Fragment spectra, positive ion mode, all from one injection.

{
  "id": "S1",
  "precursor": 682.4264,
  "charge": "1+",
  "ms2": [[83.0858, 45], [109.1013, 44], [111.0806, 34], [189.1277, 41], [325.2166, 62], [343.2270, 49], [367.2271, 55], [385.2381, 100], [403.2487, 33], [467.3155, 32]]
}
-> Small ions: 111.0806 C7H11O+, 109.1013 C8H13+, 83.0858 C6H11+. No formula scored well. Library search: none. RT = 3.4 min

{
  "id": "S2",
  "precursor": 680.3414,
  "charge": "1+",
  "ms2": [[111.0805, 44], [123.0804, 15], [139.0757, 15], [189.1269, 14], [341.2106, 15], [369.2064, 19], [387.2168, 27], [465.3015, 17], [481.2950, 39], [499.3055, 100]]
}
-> Small ions: 139.0757 C8H11O2+, 123.0804 C8H11O+, 111.0805 C7H11O+. Formula candidates: C36H51NNaO10+ 0.11. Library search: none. RT = 3.4 min

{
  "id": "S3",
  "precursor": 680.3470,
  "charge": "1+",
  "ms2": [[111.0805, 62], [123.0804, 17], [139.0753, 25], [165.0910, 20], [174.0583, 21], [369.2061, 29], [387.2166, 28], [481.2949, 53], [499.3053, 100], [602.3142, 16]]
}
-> Small ions: 123.0804 C8H11O+, 111.0805 C7H11O+. Formula candidates: C35H54NO10S+ 0.12. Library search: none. RT = 3.4 min

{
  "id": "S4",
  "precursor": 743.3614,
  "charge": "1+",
  "ms2": [[113.0960, 1], [351.1414, 12, "C16H24NaO7+"], [504.3380, 1], [683.3408, 100, "C36H52NaO11+ (loss of C2H4O2)"], [724.3682, 1], [726.9172, 1], [743.3613, 36, "precursor"]]
}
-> [M+Na]+ of C38H56O13; probably Cucurbitacin B 2-O-beta-D-glucoside, CC(=O)OC(C)(C)C=CC(=O)C(C)(O)C1C(O)CC2(C)C3CC=C4C(CC(OC5OC(CO)C(O)C(O)C5O)C(=O)C4(C)C)C3(C)C(=O)CC12C or a near isomer. Likely class: Steroids and steroid derivatives. RT = 3.4 min.
Candidates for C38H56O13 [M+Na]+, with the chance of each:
- Cucurbitacin B 2-O-beta-D-glucoside, CC(=O)OC(C)(C)C=CC(=O)C(C)(O)C1C(O)CC2(C)C3CC=C4C(CC(OC5OC(CO)C(O)C(O)C5O)C(=O)C4(C)C)C3(C)C(=O)CC12C: 0.49
- CC(=O)OC(C)(C)C=CC(=O)C(C)(O)C1C(OC2OC(CO)C(O)C(O)C2O)CC2(C)C3CC=C4C(CC(O)C(=O)C4(C)C)C3(C)C(=O)CC12C: 0.05
- CC(=O)OC(C)(C)C=CC(=O)C(C)(O)C1C(O)CC2(C)C3CC=C4C(CC5OC6OC(CO)C(O)C(O)C6OC5(O)C4(C)C)C3(C)C(=O)CC12C: 0.05
- not listed: 0.41

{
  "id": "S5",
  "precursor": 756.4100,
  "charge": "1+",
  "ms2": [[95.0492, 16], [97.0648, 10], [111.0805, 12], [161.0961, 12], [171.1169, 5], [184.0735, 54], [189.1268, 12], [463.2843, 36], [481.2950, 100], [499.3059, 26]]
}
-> Small ions: 171.1169 C13H15+, 111.0805 C7H11O+, 97.0648 C6H9O+, 95.0492 C6H7O+. No formula scored well. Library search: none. RT = 3.5 min

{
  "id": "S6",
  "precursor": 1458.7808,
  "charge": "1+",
  "ms2": [[95.0492, 27, "C6H7O+"], [135.0804, 25, "C9H11O+"], [149.0961, 17, "C10H13O+"], [161.0966, 20, "C11H13O+"], [445.2735, 16, "C30H37O3+"], [463.2861, 35, "C30H39O4+"], [481.2953, 100, "C30H41O5+"], [607.3268, 27], [625.3381, 64], [643.3468, 30]]
}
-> [2M+NH4]+ of C38H56O13; a weak lead is Cucurbitacin B 2-O-beta-D-glucoside, CC(=O)OC(C)(C)C=CC(=O)C(C)(O)C1C(O)CC2(C)C3CC=C4C(CC(OC5OC(CO)C(O)C(O)C5O)C(=O)C4(C)C)C3(C)C(=O)CC12C or something close to it. Likely class: Steroids and steroid derivatives. This ion alone may not settle the call. RT = 3.5 min

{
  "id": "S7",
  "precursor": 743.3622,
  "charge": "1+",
  "ms2": [[83.8908, 2], [118.8612, 2], [124.8311, 2], [147.9677, 2], [263.8898, 2], [302.1273, 2], [351.1413, 26, "C16H24NaO7+"], [405.3785, 2], [683.3408, 100, "C36H52NaO11+ (loss of C2H4O2)"], [743.3622, 51, "precursor"]]
}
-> Likely formula C38H56O13 ([M+Na]+, ion C38H56NaO13+). Likely class: Steroids and steroid derivatives. RT = 3.5 min.
Candidates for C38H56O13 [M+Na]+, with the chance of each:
- Cucurbitacin B 2-O-beta-D-glucoside, CC(=O)OC(C)(C)C=CC(=O)C(C)(O)C1C(O)CC2(C)C3CC=C4C(CC(OC5OC(CO)C(O)C(O)C5O)C(=O)C4(C)C)C3(C)C(=O)CC12C: 0.30
- CC(=O)OC(C)(C)CCC(=O)C(C)(O)C1C(OC2OC(CO)C(O)C(O)C2O)CC2(C)C3CC=C4C(C=C(O)C(=O)C4(C)C)C3(C)C(=O)CC12C: 0.08
- CC(=O)OC(C)(C)C=CC(=O)C(C)(O)C1C(O)CC2(C)C3CC=C4C(CC5OC6OC(CO)C(O)C(O)C6OC5(O)C4(C)C)C3(C)C(=O)CC12C: 0.03
- not listed: 0.59

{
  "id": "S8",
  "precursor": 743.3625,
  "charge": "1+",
  "ms2": [[351.1416, 27, "C16H24NaO7+"], [529.2430, 1], [610.5615, 1], [645.0532, 1], [683.3406, 100, "C36H52NaO11+ (loss of C2H4O2)"], [743.3616, 52, "precursor"]]
}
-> [M+Na]+ of C38H56O13; probably Cucurbitacin B 2-O-beta-D-glucoside, CC(=O)OC(C)(C)C=CC(=O)C(C)(O)C1C(O)CC2(C)C3CC=C4C(CC(OC5OC(CO)C(O)C(O)C5O)C(=O)C4(C)C)C3(C)C(=O)CC12C or a near isomer. Likely class: Steroids and steroid derivatives. RT = 3.6 min.
Candidates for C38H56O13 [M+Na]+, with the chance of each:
- Cucurbitacin B 2-O-beta-D-glucoside, CC(=O)OC(C)(C)C=CC(=O)C(C)(O)C1C(O)CC2(C)C3CC=C4C(CC(OC5OC(CO)C(O)C(O)C5O)C(=O)C4(C)C)C3(C)C(=O)CC12C: 0.49
- CC(=O)OC(C)(C)C=CC(=O)C(C)(O)C1C(OC2OC(CO)C(O)C(O)C2O)CC2(C)C3CC=C4C(CC(O)C(=O)C4(C)C)C3(C)C(=O)CC12C: 0.05
- CC(=O)OC(C)(C)C=CC(=O)C(C)(O)C1C(O)CC2(C)C3CC=C4C(CC5OC6OC(CO)C(O)C(O)C6OC5(O)C4(C)C)C3(C)C(=O)CC12C: 0.05
- not listed: 0.41

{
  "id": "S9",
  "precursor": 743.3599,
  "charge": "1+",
  "ms2": [[113.0961, 4], [351.1421, 26, "C16H24NaO7+"], [683.3406, 100, "C36H52NaO11+ (loss of C2H4O2)"], [743.3617, 53, "precursor"]]
}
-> [M+Na]+ of C38H56O13; a weak lead is Cucurbitacin B 2-O-beta-D-glucoside, CC(=O)OC(C)(C)C=CC(=O)C(C)(O)C1C(O)CC2(C)C3CC=C4C(CC(OC5OC(CO)C(O)C(O)C5O)C(=O)C4(C)C)C3(C)C(=O)CC12C or something close to it. Likely class: Steroids and steroid derivatives. RT = 3.6 min.
Candidates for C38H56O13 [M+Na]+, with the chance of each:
- Cucurbitacin B 2-O-beta-D-glucoside, CC(=O)OC(C)(C)C=CC(=O)C(C)(O)C1C(O)CC2(C)C3CC=C4C(CC(OC5OC(CO)C(O)C(O)C5O)C(=O)C4(C)C)C3(C)C(=O)CC12C: 0.12
- not listed: 0.88

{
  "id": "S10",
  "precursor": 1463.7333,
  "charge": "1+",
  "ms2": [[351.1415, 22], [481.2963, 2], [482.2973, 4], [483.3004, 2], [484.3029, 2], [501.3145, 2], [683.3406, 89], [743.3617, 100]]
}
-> Tentative composition C76H112NaO26+. Much of the strong signal is not assigned to this ion. RT = 3.7 min

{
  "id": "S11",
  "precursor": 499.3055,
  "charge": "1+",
  "ms2": [[95.0492, 100, "C6H7O+"], [96.0525, 38], [97.0649, 83, "C6H9O+"], [98.0682, 29], [105.0700, 27, "C8H9+"], [111.0805, 44, "C7H11O+"], [161.0963, 43, "C11H13O+"], [162.0996, 37], [465.2913, 38], [483.3017, 69]]
}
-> Likely formula C30H42O6 ([M+H]+, ion C30H43O6+). Likely class: Steroids and steroid derivatives. RT = 3.7 min.
Candidates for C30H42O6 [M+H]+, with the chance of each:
- C=C(C)C=CC(=O)C(C)(O)C1C(O)CC2(C)C3CC=C4C(CC(O)C(=O)C4(C)C)C3(C)C(=O)CC12C: 0.14
- not listed: 0.86

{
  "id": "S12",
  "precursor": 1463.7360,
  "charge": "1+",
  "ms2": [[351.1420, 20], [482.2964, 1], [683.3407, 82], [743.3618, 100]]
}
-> Tentative composition C76H112NaO26+. Much of the strong signal is not assigned to this ion. RT = 3.7 min

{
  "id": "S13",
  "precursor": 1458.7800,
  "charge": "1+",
  "ms2": [[95.0491, 5, "C6H7O+"], [111.0805, 4, "C7H11O+"], [145.1016, 4], [147.1168, 3], [161.0970, 10, "C11H13O+"], [189.1279, 5, "C13H17O+"], [421.2746, 9, "C28H37O3+"], [463.2847, 32, "C30H39O4+"], [481.2951, 100, "C30H41O5+"], [499.3058, 49, "C30H43O6+"]]
}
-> [2M+NH4]+ of C38H56O13; a weak lead is Cucurbitacin B 2-O-beta-D-glucoside, CC(=O)OC(C)(C)C=CC(=O)C(C)(O)C1C(O)CC2(C)C3CC=C4C(CC(OC5OC(CO)C(O)C(O)C5O)C(=O)C4(C)C)C3(C)C(=O)CC12C or something close to it. Likely class: Steroids and steroid derivatives. This ion alone may not settle the call. RT = 3.7 min

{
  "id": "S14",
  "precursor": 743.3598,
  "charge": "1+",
  "ms2": [[113.0959, 2], [351.1419, 25, "C16H24NaO7+"], [683.3406, 100, "C36H52NaO11+ (loss of C2H4O2)"], [743.3618, 58, "precursor"]]
}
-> [M+Na]+ of C38H56O13; a weak lead is Cucurbitacin B 2-O-beta-D-glucoside, CC(=O)OC(C)(C)C=CC(=O)C(C)(O)C1C(O)CC2(C)C3CC=C4C(CC(OC5OC(CO)C(O)C(O)C5O)C(=O)C4(C)C)C3(C)C(=O)CC12C or something close to it. Likely class: Steroids and steroid derivatives. RT = 3.7 min.
Candidates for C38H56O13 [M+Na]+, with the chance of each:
- Cucurbitacin B 2-O-beta-D-glucoside, CC(=O)OC(C)(C)C=CC(=O)C(C)(O)C1C(O)CC2(C)C3CC=C4C(CC(OC5OC(CO)C(O)C(O)C5O)C(=O)C4(C)C)C3(C)C(=O)CC12C: 0.12
- not listed: 0.88

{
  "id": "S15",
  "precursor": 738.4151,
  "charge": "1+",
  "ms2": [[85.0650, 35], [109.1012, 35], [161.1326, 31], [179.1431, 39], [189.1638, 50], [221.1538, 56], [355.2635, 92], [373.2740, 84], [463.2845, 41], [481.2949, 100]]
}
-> Small ions: 161.1326 C12H17+, 109.1012 C8H13+, 85.0650 C5H9O+. No formula scored well. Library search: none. RT = 3.8 min

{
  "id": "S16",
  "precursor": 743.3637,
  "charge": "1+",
  "ms2": [[82.9604, 3], [86.9316, 4], [133.9118, 4], [351.1428, 24], [629.3078, 4], [683.3406, 100, "C36H52NaO11+ (loss of C2H4O2)"], [699.4034, 6], [725.3874, 16]]
}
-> [M+Na]+ of C38H56O13; a weak lead is Cucurbitacin B 2-O-beta-D-glucoside, CC(=O)OC(C)(C)C=CC(=O)C(C)(O)C1C(O)CC2(C)C3CC=C4C(CC(OC5OC(CO)C(O)C(O)C5O)C(=O)C4(C)C)C3(C)C(=O)CC12C or something close to it. Likely class: Steroids and steroid derivatives. RT = 3.8 min.
Candidates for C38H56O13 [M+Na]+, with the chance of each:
- Cucurbitacin B 2-O-beta-D-glucoside, CC(=O)OC(C)(C)C=CC(=O)C(C)(O)C1C(O)CC2(C)C3CC=C4C(CC(OC5OC(CO)C(O)C(O)C5O)C(=O)C4(C)C)C3(C)C(=O)CC12C: 0.57
- CC(=O)OC(C)(C)C=CC(=O)C(C)(O)C1C(OC2OC(CO)C(O)C(O)C2O)CC2(C)C3CC=C4C(CC(O)C(=O)C4(C)C)C3(C)C(=O)CC12C: 0.03
- not listed: 0.40

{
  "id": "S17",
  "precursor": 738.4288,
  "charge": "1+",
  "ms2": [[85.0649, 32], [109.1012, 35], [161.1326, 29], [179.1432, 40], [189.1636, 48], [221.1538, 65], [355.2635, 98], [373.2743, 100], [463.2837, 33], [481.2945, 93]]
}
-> Small ions: 161.1326 C12H17+, 109.1012 C8H13+, 85.0649 C5H9O+. No formula scored well. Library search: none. RT = 3.8 min

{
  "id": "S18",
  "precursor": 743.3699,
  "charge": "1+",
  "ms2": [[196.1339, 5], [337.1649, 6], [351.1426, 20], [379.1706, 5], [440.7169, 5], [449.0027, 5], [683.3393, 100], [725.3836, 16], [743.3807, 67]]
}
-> Formula candidates: C46H51N2O7+ 0.17. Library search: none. RT = 3.8 min

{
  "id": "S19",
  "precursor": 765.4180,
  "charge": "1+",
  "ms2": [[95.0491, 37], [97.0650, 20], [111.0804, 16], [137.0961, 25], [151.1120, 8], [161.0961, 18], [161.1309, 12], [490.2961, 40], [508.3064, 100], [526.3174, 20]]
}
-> Small ions: 151.1120 C10H15O+, 137.0961 C9H13O+, 111.0804 C7H11O+, 97.0650 C6H9O+, 95.0491 C6H7O+. No formula scored well. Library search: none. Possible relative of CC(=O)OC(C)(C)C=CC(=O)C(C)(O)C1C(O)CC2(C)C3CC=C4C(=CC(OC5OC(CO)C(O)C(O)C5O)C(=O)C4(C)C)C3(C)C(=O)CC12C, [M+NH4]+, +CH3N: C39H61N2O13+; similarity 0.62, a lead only. RT = 3.8 min

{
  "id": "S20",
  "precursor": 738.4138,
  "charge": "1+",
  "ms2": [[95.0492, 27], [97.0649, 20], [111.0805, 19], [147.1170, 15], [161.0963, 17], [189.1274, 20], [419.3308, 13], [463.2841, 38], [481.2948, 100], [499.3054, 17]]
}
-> Small ions: 147.1170 C11H15+, 111.0805 C7H11O+, 97.0649 C6H9O+, 95.0492 C6H7O+. No formula scored well. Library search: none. RT = 3.8 min

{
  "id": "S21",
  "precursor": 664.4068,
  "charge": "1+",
  "ms2": [[109.1012, 50, "C8H13+"], [147.1168, 38, "C11H15+"], [189.1275, 72, "C13H17O+"], [307.2054, 20, "C22H27O+"], [325.2162, 72, "C22H29O2+"], [343.2271, 31, "C22H31O3+"], [367.2271, 31, "C24H31O3+"], [385.2376, 44, "C24H33O4+"], [449.3050, 33], [467.3159, 100, "C30H43O4+"]]
}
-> Likely formula C36H54O10 ([M+NH4]+, ion C36H58NO10+). Likely class: Steroids and steroid derivatives. RT = 4.1 min.
Candidates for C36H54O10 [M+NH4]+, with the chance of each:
- CC(C)=CC1CC(C)(O)C2C(CC3(C)C4CC=C5C(CC(OC6OC(CO)C(O)C(O)C6O)C(=O)C5(C)C)C4(C)C(=O)CC23C)O1 (in silico): 0.12
- not listed: 0.88

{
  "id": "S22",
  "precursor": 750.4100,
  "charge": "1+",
  "ms2": [[85.0285, 33, "C4H5O2+"], [97.0284, 18, "C5H5O2+"], [109.1012, 34, "C8H13+"], [127.0390, 30, "C6H7O3+"], [189.1274, 27, "C13H17O+"], [325.2165, 27, "C22H29O2+"], [385.2378, 29, "C24H33O4+"], [425.3052, 20, "C28H41O3+"], [449.3056, 28, "C30H41O3+"], [467.3158, 100, "C30H43O4+"]]
}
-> Likely formula C39H56O13 ([M+NH4]+, ion C39H60NO13+). RT = 4.2 min.
Candidates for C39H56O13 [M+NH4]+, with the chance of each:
- CC(C)=CC1CC(C)(O)C2C(CC3(C)C4CC=C5C(CC(OC6OC(COC(=O)CC(=O)O)C(O)C(O)C6O)C(=O)C5(C)C)C4(C)C(=O)CC23C)O1 (in silico): 0.17
- not listed: 0.83

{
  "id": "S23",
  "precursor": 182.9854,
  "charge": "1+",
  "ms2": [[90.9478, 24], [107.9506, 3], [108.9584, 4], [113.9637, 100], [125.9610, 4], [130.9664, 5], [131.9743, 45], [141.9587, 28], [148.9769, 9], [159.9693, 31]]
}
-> Likely inorganic or metal-containing ion. RT = 4.2 min

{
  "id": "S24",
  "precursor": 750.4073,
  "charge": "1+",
  "ms2": [[85.0285, 36, "C4H5O2+"], [109.1012, 43, "C8H13+"], [127.0390, 37, "C6H7O3+"], [147.1168, 27, "C11H15+"], [189.1273, 49, "C13H17O+"], [325.2161, 51, "C22H29O2+"], [367.2271, 28, "C24H31O3+"], [385.2376, 45, "C24H33O4+"], [449.3050, 28, "C30H41O3+"], [467.3158, 100, "C30H43O4+"]]
}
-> Likely formula C39H56O13 ([M+NH4]+, ion C39H60NO13+). RT = 4.3 min.
Candidates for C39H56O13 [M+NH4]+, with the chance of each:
- CC(C)=CC1CC(C)(O)C2C(CC3(C)C4CC=C5C(CC(OC6OC(COC(=O)CC(=O)O)C(O)C(O)C6O)C(=O)C5(C)C)C4(C)C(=O)CC23C)O1 (in silico): 0.17
- not listed: 0.83

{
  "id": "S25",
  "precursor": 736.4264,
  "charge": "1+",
  "ms2": [[107.0855, 16, "C8H11+"], [109.1012, 43, "C8H13+"], [135.1171, 14, "C10H15+"], [179.1427, 23, "C12H19O+"], [217.1590, 22, "C15H21O+"], [319.2267, 100, "C20H31O3+"], [353.2489, 13, "C24H33O2+"], [435.3255, 16, "C30H43O2+"], [453.3335, 23], [471.3459, 21, "C30H47O4+"]]
}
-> Likely formula C39H58O12 ([M+NH4]+, ion C39H62NO12+). RT = 4.3 min

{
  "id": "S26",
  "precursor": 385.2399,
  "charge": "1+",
  "ms2": [[99.0803, 38, "C6H11O+"], [147.1170, 45, "C11H15+"], [187.1118, 47, "C13H15O+"], [189.1275, 45, "C13H17O+"], [307.2046, 37, "C22H27O+ (loss of C2H6O3)"], [325.2158, 82, "C22H29O2+ (loss of C2H4O2)"], [339.2314, 42, "C23H31O2+ (loss of CH2O2)"], [343.2276, 34, "C22H31O3+ (loss of C2H2O)"], [367.2280, 76, "C24H31O3+ (loss of H2O)"], [385.2380, 100, "precursor"]]
}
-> Tentative composition C24H33O4+. RT = 4.4 min

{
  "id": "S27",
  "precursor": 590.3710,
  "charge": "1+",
  "ms2": [[95.0492, 16, "C6H7O+"], [111.0807, 29, "C7H11O+"], [123.0804, 16, "C8H11O+"], [139.0756, 20, "C8H11O2+"], [161.0963, 13, "C11H13O+"], [165.0912, 17, "C10H13O2+"], [463.2837, 36, "C30H39O4+"], [481.2950, 100, "C30H41O5+"], [499.3041, 34, "C30H43O6+ (loss of C3H9NO2)"], [590.3676, 13, "precursor"]]
}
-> [M+NH4]+ of C33H48O8; best candidate, uncertain: CCC(=O)OC(C)(C)C=CC(=O)C(C)(O)C1C(O)CC2(C)C3CC=C4C(CC(O)C(=O)C4(C)C)C3(C)C(=O)CC12C. Likely class: Steroids and steroid derivatives. RT = 4.4 min.
Candidates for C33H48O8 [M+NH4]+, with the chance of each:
- CCC(=O)OC(C)(C)C=CC(=O)C(C)(O)C1C(O)CC2(C)C3CC=C4C(CC(O)C(=O)C4(C)C)C3(C)C(=O)CC12C: 0.62
- not listed: 0.38

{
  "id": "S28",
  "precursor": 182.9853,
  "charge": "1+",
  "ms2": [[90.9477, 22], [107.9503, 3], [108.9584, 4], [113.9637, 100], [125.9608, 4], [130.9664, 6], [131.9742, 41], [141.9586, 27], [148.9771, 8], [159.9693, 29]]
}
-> Likely inorganic or metal-containing ion. RT = 4.5 min

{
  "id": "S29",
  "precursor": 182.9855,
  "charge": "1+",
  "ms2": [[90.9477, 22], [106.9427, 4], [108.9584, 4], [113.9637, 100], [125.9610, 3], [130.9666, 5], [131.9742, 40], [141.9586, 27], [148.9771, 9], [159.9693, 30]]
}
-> Likely inorganic or metal-containing ion. RT = 4.6 min

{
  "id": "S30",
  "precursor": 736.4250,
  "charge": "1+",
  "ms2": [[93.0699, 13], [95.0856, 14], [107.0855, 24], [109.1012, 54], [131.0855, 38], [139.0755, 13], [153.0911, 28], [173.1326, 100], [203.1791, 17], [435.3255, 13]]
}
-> Small ions: 173.1326 C13H17+, 131.0855 C10H11+, 109.1012 C8H13+, 107.0855 C8H11+, 95.0856 C7H11+, 93.0699 C7H9+. Formula candidates: C39H62NO12+ 0.10; C37H63NNaO12+ 0.09. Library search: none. RT = 4.6 min

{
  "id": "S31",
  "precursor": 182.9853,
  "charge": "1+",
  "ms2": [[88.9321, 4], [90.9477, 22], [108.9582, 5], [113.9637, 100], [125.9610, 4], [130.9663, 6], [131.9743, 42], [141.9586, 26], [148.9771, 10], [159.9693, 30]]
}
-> Likely iron adduct ion: FeC5H7N2O2+. RT = 4.7 min

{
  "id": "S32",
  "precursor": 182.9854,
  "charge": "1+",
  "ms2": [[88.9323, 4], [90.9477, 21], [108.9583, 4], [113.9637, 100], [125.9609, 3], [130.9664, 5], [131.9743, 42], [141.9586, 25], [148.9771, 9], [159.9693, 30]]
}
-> Likely inorganic or metal-containing ion. RT = 4.7 min

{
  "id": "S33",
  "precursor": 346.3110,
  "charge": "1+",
  "ms2": [[91.0543, 37, "C7H7+"], [106.8462, 1], [111.0438, 1], [254.2476, 28, "C16H32NO+ (loss of C7H8)"], [254.2743, 1], [258.2556, 1], [346.3105, 100, "precursor"]]
}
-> [M]+ of C23H40NO; a weak lead is CC(=O)CCCCCCCCCCCC[N+](C)(C)Cc1ccccc1 or something close to it. Likely class: Benzene and substituted derivatives. RT = 4.8 min.
Candidates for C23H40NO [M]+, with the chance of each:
- CC(=O)CCCCCCCCCCCC[N+](C)(C)Cc1ccccc1: 0.61
- not listed: 0.39

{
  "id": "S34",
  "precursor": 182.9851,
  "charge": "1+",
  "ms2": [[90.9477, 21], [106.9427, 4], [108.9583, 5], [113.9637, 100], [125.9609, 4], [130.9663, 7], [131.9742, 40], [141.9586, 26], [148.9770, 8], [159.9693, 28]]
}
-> Likely inorganic or metal-containing ion. RT = 4.8 min

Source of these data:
Organism or sample type: Cucumis melo
Instrument: Q Exactive
Material: root, start section
Time: 5 days
Study: bacterized roots
Repository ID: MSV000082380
